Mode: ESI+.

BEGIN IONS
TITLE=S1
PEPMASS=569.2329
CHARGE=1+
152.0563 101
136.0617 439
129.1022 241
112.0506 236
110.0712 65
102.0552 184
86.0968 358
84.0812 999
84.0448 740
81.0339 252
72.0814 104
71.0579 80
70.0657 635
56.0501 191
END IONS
Small ions: 86.0968 C5H12N+, 84.0812 C5H10N+, 84.0448 C4H6NO+, 81.0339 C5H5O+, 70.0657 C4H8N+. Commonly read as 86.0968 (leucine or isoleucine immonium), 84.0812 (lysine or pipecolate immonium), 84.0448 (glutamate or glutamine fragment), though other structures fit. No confident formula. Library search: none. Retention 6.2 min.

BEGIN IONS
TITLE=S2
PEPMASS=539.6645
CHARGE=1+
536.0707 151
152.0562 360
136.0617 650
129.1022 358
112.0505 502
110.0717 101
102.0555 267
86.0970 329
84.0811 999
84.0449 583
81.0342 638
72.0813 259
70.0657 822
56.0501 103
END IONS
Small ions: 112.0505 C4H6N3O+, 84.0811 C5H10N+, 84.0449 C4H6NO+, 81.0342 C5H5O+, 70.0657 C4H8N+. Commonly read as 84.0811 (lysine or pipecolate immonium), 84.0449 (glutamate or glutamine fragment), 70.0657 (proline immonium), though other structures fit. No confident formula. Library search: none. Retention 6.1 min.

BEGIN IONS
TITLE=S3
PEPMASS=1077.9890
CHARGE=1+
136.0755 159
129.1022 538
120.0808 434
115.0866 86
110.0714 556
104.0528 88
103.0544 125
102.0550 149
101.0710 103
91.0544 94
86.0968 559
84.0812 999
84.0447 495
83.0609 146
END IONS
Small ions: 120.0808 C8H10N+, 110.0714 C5H8N3+, 86.0968 C5H12N+, 84.0812 C5H10N+, 84.0447 C4H6NO+. Commonly read as 120.0808 (phenylalanine immonium), 110.0714 (histidine immonium), 86.0968 (leucine or isoleucine immonium), though other structures fit. No confident formula. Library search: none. Retention 6.2 min.

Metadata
Sample origin: Mus musculus
MS platform: Q Exactive Plus
Treatment: infected, benznidazole
Time: 17 days after infection
Material: liver
Strain: C3H/HeJ
Method: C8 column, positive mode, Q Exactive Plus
Health: acute Chagas disease
Study: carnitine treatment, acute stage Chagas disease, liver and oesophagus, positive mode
